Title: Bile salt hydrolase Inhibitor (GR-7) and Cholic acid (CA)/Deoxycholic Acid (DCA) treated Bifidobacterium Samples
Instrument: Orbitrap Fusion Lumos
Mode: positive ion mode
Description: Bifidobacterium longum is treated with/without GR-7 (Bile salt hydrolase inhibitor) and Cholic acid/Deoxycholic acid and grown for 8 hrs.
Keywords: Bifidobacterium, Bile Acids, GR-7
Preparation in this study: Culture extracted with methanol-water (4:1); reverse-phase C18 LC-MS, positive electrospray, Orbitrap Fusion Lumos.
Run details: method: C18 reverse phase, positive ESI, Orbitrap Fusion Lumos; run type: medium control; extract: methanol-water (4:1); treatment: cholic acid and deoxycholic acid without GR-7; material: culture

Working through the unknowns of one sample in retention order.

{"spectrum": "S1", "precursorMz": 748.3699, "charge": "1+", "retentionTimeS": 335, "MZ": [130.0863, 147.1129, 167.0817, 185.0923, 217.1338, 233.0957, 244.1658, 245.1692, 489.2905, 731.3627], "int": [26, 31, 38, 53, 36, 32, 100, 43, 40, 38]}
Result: Tentatively CSCCC(NC(=O)C(N)CCC(=O)O)C(=O)N1CCCC1C(=O)NC(Cc1ccccc1)C(=O)N1CCCC1C(=O)NC(CCCCN)C(=O)O or a related isomer (C35H53N7O9S, [M+H]+). Likely class: Polypeptides. Confidence 0.66.
Ranked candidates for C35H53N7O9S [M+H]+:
0.66 CSCCC(NC(=O)C(N)CCC(=O)O)C(=O)N1CCCC1C(=O)NC(Cc1ccccc1)C(=O)N1CCCC1C(=O)NC(CCCCN)C(=O)O
0.34 other
Peaks:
130.0863: C6H12NO2+
147.1129: C6H15N2O2+
167.0817: C8H11N2O2+
185.0923: C8H13N2O3+
217.1338: C13H17N2O+
244.1658: C11H22N3O3+

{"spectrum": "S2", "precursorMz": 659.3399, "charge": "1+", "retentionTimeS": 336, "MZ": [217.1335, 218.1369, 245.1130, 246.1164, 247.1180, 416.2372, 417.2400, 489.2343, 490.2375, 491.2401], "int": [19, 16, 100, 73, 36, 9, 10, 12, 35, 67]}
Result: Tentatively CC(NC(=O)C(N)C(C)C)C(=O)N1CCCC1C(=O)NC(Cc1ccccc1)C(=O)N1CCCC1C(=O)NC(CCC(=O)O)C(=O)O or a related isomer (C32H46N6O9, [M+H]+). Likely class: Carboxylic acids and derivatives. Confidence 0.51.
Ranked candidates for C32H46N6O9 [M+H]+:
0.28 CC(NC(=O)C(N)C(C)C)C(=O)N1CCCC1C(=O)NC(Cc1ccccc1)C(=O)N1CCCC1C(=O)NC(CCC(=O)O)C(=O)O
0.72 other
Peaks:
217.1335: C13H17N2O+
245.1130: C10H17N2O5+
417.2400: C24H29N6O+
489.2343: C24H33N4O7+
490.2375: C19H34N6O9+•
491.2401: C28H33N3O5+•

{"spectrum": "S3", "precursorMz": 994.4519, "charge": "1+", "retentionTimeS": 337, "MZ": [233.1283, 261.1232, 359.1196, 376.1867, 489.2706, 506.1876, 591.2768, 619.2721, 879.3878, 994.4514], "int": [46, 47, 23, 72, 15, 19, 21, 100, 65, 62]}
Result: C47H64N9O15+; most likely C47H63N9O15 as [M+H]+. No structure assigned. Confidence 0.79.
Peaks:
233.1283: C13H17N2O2+
261.1232: C14H17N2O3+
359.1196: C13H19N4O8+
376.1867: C19H26N3O5+
879.3878: C42H55N8O13+
994.4514: precursor

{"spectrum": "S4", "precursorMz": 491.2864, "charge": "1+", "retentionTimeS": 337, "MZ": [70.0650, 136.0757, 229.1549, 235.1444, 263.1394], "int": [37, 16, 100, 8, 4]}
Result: Ion formula probably C25H39N4O6+. Confidence 0.89.
Peaks:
70.0650: C4H8N+
136.0757: C8H10NO+
229.1549: C11H21N2O3+
235.1444: C13H19N2O2+

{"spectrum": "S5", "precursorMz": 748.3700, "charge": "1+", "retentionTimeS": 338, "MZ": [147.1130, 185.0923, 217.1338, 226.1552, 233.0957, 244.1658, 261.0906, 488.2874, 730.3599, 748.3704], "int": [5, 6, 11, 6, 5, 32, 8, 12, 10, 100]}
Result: Likely CSCCC(NC(=O)C(N)CCC(=O)O)C(=O)N1CCCC1C(=O)NC(Cc1ccccc1)C(=O)N1CCCC1C(=O)NC(CCCCN)C(=O)O or a close isomer (C35H53N7O9S, [M+H]+). Confidence 0.74.
Ranked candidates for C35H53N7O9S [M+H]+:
0.74 CSCCC(NC(=O)C(N)CCC(=O)O)C(=O)N1CCCC1C(=O)NC(Cc1ccccc1)C(=O)N1CCCC1C(=O)NC(CCCCN)C(=O)O
0.26 other
Peaks:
147.1130: C6H15N2O2+
185.0923: C8H13N2O3+
217.1338: C13H17N2O+
226.1552: C11H20N3O2+
244.1658: C11H22N3O3+
730.3599: C35H52N7O8S+ (loss of H2O)
748.3704: precursor

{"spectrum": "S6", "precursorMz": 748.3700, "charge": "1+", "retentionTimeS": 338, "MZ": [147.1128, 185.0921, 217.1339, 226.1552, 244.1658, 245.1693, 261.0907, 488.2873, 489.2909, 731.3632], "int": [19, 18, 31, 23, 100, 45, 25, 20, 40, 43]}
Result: Tentatively CSCCC(NC(=O)C(N)CCC(=O)O)C(=O)N1CCCC1C(=O)NC(Cc1ccccc1)C(=O)N1CCCC1C(=O)NC(CCCCN)C(=O)O or a related isomer (C35H53N7O9S, [M+H]+). Confidence 0.66.
Ranked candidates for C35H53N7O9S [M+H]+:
0.66 CSCCC(NC(=O)C(N)CCC(=O)O)C(=O)N1CCCC1C(=O)NC(Cc1ccccc1)C(=O)N1CCCC1C(=O)NC(CCCCN)C(=O)O
0.34 other
Peaks:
147.1128: C6H15N2O2+
185.0921: C8H13N2O3+
217.1339: C13H17N2O+
226.1552: C11H20N3O2+
244.1658: C11H22N3O3+

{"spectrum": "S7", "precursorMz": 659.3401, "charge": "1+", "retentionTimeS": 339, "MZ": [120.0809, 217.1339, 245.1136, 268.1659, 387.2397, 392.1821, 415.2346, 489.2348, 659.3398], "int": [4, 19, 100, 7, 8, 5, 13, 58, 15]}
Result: Likely CC(NC(=O)C(N)C(C)C)C(=O)N1CCCC1C(=O)NC(Cc1ccccc1)C(=O)N1CCCC1C(=O)NC(CCC(=O)O)C(=O)O or a close isomer (C32H46N6O9, [M+H]+). Confidence 0.79.
Ranked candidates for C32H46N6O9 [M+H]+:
0.79 CC(NC(=O)C(N)C(C)C)C(=O)N1CCCC1C(=O)NC(Cc1ccccc1)C(=O)N1CCCC1C(=O)NC(CCC(=O)O)C(=O)O
0.21 other
Peaks:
120.0809: C8H10N+
217.1339: C13H17N2O+
268.1659: C13H22N3O3+
387.2397: C21H31N4O3+
392.1821: C19H26N3O6+
415.2346: C22H31N4O4+
489.2348: C24H33N4O7+
659.3398: precursor

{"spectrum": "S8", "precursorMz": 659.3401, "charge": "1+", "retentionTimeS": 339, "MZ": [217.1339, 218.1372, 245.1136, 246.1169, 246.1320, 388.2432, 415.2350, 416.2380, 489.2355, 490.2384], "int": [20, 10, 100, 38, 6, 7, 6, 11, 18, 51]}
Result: Tentatively CC(NC(=O)C(N)C(C)C)C(=O)N1CCCC1C(=O)NC(Cc1ccccc1)C(=O)N1CCCC1C(=O)NC(CCC(=O)O)C(=O)O or a related isomer (C32H46N6O9, [M+H]+). Likely class: Carboxylic acids and derivatives. Confidence 0.50.
Ranked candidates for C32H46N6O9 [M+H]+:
0.28 CC(NC(=O)C(N)C(C)C)C(=O)N1CCCC1C(=O)NC(Cc1ccccc1)C(=O)N1CCCC1C(=O)NC(CCC(=O)O)C(=O)O
0.72 other
Peaks:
217.1339: C13H17N2O+
388.2432: C18H34N3O6+
490.2384: C19H34N6O9+•

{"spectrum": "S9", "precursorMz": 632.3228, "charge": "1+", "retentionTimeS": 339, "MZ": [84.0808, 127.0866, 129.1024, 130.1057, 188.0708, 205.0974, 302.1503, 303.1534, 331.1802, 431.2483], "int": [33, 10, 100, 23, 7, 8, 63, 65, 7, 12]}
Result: Tentatively CSCCC(NC(=O)C(C)N)C(=O)NC(CCCCN)C(=O)N1CCCC1C(=O)NC(Cc1c[nH]c2ccccc12)C(=O)O or a related isomer (C30H45N7O6S, [M+H]+). Likely class: Polypeptides. Confidence 0.67.
Ranked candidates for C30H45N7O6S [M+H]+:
0.67 CSCCC(NC(=O)C(C)N)C(=O)NC(CCCCN)C(=O)N1CCCC1C(=O)NC(Cc1c[nH]c2ccccc12)C(=O)O
0.33 other
Peaks:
84.0808: C5H10N+
127.0866: C6H11N2O+
129.1024: C6H13N2O+
205.0974: C11H13N2O2+
302.1503: C16H20N3O3+
303.1534: C11H21N5O5+•

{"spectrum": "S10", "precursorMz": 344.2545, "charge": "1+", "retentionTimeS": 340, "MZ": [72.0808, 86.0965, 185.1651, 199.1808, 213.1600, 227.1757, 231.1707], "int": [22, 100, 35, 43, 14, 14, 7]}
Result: Tentatively Val-Leu-Ile, CCC(C)C(NC(=O)C(CC(C)C)NC(=O)C(N)C(C)C)C(=O)O or a related isomer (C17H33N3O4, [M+H]+). Likely class: Polypeptides. Confidence 0.51.
Peaks:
72.0808: C4H10N+
86.0965: C5H12N+
185.1651: C10H21N2O+
199.1808: C11H23N2O+
213.1600: C11H21N2O2+
227.1757: C12H23N2O2+
231.1707: C11H23N2O3+

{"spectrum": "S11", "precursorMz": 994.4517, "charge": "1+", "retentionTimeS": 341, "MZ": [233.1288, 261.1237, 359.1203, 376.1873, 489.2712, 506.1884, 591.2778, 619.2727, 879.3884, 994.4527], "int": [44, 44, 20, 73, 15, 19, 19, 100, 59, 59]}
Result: C47H64N9O15+; most likely C47H63N9O15 as [M+H]+. No structure assigned. Confidence 0.79.
Peaks:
233.1288: C13H17N2O2+
261.1237: C14H17N2O3+
591.2778: C27H39N6O9+
994.4527: precursor

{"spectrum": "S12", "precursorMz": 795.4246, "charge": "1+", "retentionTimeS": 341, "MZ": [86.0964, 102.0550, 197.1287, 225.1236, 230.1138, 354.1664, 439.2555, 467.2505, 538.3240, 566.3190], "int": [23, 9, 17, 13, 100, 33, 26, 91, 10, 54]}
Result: C36H59N8O12+; most likely C36H58N8O12 as [M+H]+. No structure assigned. Confidence 0.76.
Ranked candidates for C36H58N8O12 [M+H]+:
0.08 CCC(C)C(NC(=O)C(CCC(=O)O)NC(=O)C(CC(C)C)NC(=O)C1CCC(=O)N1)C(=O)NC(C(=O)N1CCCC1C(=O)NC(CC(N)=O)C(=O)O)C(C)C (in silico)
0.03 CCC(C)C(NC(=O)C1CCC(=O)N1)C(=O)NC(CCC(=O)O)C(=O)NC(C(=O)NC(C(=O)N1CCCC1C(=O)NC(CC(N)=O)C(=O)O)C(C)C)C(C)CC (in silico)
0.89 other
Peaks:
86.0964: C5H12N+
102.0550: C4H8NO2+
197.1287: C10H17N2O2+
225.1236: C11H17N2O3+
538.3240: C26H44N5O7+
566.3190: C27H44N5O8+

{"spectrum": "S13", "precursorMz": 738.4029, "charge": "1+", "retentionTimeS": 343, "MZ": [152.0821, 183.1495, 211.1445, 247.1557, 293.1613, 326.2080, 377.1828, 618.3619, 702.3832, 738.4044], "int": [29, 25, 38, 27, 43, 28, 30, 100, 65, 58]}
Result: C34H56N7O11+; most likely C34H55N7O11 as [M+H]+. No structure assigned. Confidence 0.76.
Peaks:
152.0821: C7H10N3O+
183.1495: C10H19N2O+
211.1445: C11H19N2O2+
247.1557: C13H19N4O+
293.1613: C14H21N4O3+
702.3832: C34H52N7O9+ (loss of 2 H2O)
738.4044: precursor

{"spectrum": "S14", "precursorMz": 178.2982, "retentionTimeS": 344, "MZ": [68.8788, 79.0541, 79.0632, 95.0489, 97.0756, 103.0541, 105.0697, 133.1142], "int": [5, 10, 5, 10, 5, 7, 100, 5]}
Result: Formula: undetermined. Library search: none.

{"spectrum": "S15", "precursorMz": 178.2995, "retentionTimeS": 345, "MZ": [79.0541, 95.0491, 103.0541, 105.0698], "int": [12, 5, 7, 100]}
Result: Formula: undetermined. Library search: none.

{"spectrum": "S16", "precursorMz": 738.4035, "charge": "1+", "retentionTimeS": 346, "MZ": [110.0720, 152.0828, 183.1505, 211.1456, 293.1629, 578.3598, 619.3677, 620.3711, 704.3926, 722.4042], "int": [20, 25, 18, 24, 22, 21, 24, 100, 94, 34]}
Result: Ion formula probably C34H56N7O11+. This scan alone may not settle the call.

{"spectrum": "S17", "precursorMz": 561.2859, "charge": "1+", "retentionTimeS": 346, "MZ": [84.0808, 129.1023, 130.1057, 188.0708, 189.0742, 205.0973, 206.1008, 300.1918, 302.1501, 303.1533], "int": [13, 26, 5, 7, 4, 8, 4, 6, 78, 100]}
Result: Ion formula probably C27H41N6O5S+. This scan alone may not settle the call. Confidence 0.89.
Peaks:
84.0808: C5H10N+
129.1023: C6H13N2O+
188.0708: C11H10NO2+
205.0973: C11H13N2O2+
300.1918: C14H26N3O4+
302.1501: C16H20N3O3+

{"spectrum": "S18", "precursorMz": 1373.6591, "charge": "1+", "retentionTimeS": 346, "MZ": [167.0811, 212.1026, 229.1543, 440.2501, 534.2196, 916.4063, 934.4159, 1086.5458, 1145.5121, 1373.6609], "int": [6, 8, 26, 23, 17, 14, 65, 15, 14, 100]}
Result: By mass alone: 167.0811 C8H11N2O2+. Formula: undetermined. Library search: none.

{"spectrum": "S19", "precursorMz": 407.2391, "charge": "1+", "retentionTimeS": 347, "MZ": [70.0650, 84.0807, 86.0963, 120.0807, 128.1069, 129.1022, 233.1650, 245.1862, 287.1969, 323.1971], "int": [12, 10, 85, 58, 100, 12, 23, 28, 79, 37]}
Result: C18H35N2O8+; most likely C18H34N2O8 as [M+H]+. No structure assigned. This scan alone may not settle the call. Confidence 0.90.
Peaks:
70.0650: C4H8N+
84.0807: C5H10N+
86.0963: C5H12N+
120.0807: C8H10N+
128.1069: C7H14NO+
129.1022: C6H13N2O+
245.1862: C12H25N2O3+
287.1969: C14H27N2O4+
323.1971: C17H27N2O4+ (loss of CH8O4)

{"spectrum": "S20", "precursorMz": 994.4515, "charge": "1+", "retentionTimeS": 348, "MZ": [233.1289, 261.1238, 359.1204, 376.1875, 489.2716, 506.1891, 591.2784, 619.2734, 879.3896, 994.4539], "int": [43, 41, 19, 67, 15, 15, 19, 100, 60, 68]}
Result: C47H64N9O15+; most likely C47H63N9O15 as [M+H]+. No structure assigned. Confidence 0.79.
Peaks:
233.1289: C13H17N2O2+
261.1238: C14H17N2O3+
994.4539: precursor

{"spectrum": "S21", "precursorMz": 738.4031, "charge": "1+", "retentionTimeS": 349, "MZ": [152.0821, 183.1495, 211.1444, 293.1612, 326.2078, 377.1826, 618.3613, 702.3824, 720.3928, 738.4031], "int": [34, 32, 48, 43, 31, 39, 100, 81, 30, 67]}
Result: C34H56N7O11+; most likely C34H55N7O11 as [M+H]+. No structure assigned. Confidence 0.76.
Peaks:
152.0821: C7H10N3O+
183.1495: C10H19N2O+
211.1444: C11H19N2O2+
293.1612: C14H21N4O3+
377.1826: C18H25N4O5+
618.3613: C30H48N7O7+
702.3824: C34H52N7O9+ (loss of 2 H2O)
720.3928: C34H54N7O10+ (loss of H2O)
738.4031: precursor

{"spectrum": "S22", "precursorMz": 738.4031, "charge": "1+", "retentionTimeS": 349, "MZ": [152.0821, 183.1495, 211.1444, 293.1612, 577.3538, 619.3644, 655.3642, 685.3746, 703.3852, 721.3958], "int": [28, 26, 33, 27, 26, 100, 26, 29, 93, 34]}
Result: C34H56N7O11+; most likely C34H55N7O11 as [M+H]+. No structure assigned. This scan alone may not settle the call. Confidence 0.72.
Peaks:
152.0821: C7H10N3O+
183.1495: C10H19N2O+
211.1444: C11H19N2O2+
293.1612: C14H21N4O3+
577.3538: C25H49N6O9+
619.3644: C27H51N6O10+
655.3642: C30H51N6O10+ (loss of C4H5NO)
685.3746: C31H53N6O11+ (loss of C3H3N)

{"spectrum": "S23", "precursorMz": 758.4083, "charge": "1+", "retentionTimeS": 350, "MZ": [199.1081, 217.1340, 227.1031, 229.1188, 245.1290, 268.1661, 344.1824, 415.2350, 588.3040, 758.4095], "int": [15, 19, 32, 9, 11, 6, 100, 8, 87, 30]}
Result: C37H56N7O10+; most likely C37H55N7O10 as [M+H]+. No structure assigned. Likely class: Carboxylic acids and derivatives. Confidence 0.85.
Ranked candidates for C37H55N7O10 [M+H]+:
0.22 CC(NC(=O)C(N)C(C)C)C(=O)N1CCCC1C(=O)NC(Cc1ccccc1)C(=O)N1CCCC1C(=O)NC(CCC(=O)O)C(=O)NC(C(=O)O)C(C)C (in silico)
0.78 other
Peaks:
199.1081: C9H15N2O3+
217.1340: C13H17N2O+
245.1290: C14H17N2O2+
268.1661: C13H22N3O3+
758.4095: precursor

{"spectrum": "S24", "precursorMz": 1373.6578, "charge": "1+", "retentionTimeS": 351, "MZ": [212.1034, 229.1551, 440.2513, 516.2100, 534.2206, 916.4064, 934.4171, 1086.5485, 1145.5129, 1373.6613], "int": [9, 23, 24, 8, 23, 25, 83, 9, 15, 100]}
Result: Formula: undetermined. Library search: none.

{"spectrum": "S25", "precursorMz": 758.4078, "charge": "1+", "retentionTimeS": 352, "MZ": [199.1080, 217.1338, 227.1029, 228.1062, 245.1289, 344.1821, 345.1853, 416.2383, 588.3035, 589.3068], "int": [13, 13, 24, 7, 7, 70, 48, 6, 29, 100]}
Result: C37H56N7O10+; most likely C37H55N7O10 as [M+H]+. No structure assigned. Likely class: Carboxylic acids and derivatives. Confidence 0.85.
Ranked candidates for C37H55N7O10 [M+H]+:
0.22 CC(NC(=O)C(N)C(C)C)C(=O)N1CCCC1C(=O)NC(Cc1ccccc1)C(=O)N1CCCC1C(=O)NC(CCC(=O)O)C(=O)NC(C(=O)O)C(C)C (in silico)
0.78 other
Peaks:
199.1080: C9H15N2O3+
217.1338: C13H17N2O+
245.1289: C14H17N2O2+
345.1853: C24H25O2+
416.2383: C19H34N3O7+
588.3035: C29H42N5O8+
589.3068: C24H43N7O10+•

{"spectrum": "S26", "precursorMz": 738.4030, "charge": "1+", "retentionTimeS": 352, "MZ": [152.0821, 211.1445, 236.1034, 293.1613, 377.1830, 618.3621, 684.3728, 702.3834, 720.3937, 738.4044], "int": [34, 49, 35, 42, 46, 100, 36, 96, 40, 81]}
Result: C34H56N7O11+; most likely C34H55N7O11 as [M+H]+. No structure assigned. Confidence 0.75.
Peaks:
152.0821: C7H10N3O+
211.1445: C11H19N2O2+
236.1034: C11H14N3O3+
293.1613: C14H21N4O3+
377.1830: C20H27NO6+•
684.3728: C34H50N7O8+ (loss of 3 H2O)
702.3834: C34H52N7O9+ (loss of 2 H2O)
720.3937: C34H54N7O10+ (loss of H2O)
738.4044: precursor

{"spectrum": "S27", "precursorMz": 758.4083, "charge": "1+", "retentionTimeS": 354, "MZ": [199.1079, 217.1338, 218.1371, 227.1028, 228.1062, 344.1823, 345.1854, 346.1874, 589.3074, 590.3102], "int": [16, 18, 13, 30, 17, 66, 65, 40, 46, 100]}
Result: C37H56N7O10+; most likely C37H55N7O10 as [M+H]+. No structure assigned. Likely class: Carboxylic acids and derivatives. This scan alone may not settle the call. Confidence 0.82.
Ranked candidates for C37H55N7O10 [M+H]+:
0.18 CC(NC(=O)C(N)C(C)C)C(=O)N1CCCC1C(=O)NC(Cc1ccccc1)C(=O)N1CCCC1C(=O)NC(CCC(=O)O)C(=O)NC(C(=O)O)C(C)C (in silico)
0.82 other
Peaks:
199.1079: C9H15N2O3+
217.1338: C13H17N2O+
227.1028: C10H15N2O4+
345.1854: C24H25O2+
346.1874: C17H24N5O3+
589.3074: C24H43N7O10+•

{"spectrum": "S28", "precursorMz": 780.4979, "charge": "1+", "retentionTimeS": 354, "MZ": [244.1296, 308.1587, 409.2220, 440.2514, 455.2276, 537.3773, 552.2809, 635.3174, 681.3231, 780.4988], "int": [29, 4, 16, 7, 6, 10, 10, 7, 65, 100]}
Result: Ion formula C37H66N9O9+; adduct and structure open.

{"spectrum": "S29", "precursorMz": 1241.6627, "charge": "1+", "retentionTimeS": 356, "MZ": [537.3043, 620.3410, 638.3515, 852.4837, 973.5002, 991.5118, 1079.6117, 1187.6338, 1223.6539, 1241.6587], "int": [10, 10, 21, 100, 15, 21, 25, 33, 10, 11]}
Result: Neutral losses: H2O to 1223.6539, C6H10O5 to 1079.6117. Formula: undetermined. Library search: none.

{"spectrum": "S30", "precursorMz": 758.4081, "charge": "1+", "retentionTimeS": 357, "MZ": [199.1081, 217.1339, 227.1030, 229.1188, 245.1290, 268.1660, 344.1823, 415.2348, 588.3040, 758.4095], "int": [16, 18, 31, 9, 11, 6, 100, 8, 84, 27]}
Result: C37H56N7O10+; most likely C37H55N7O10 as [M+H]+. No structure assigned. Likely class: Carboxylic acids and derivatives. Confidence 0.86.
Ranked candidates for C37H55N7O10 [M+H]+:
0.22 CC(NC(=O)C(N)C(C)C)C(=O)N1CCCC1C(=O)NC(Cc1ccccc1)C(=O)N1CCCC1C(=O)NC(CCC(=O)O)C(=O)NC(C(=O)O)C(C)C (in silico)
0.78 other
Peaks:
199.1081: C9H15N2O3+
217.1339: C13H17N2O+
245.1290: C14H17N2O2+
268.1660: C13H22N3O3+
758.4095: precursor
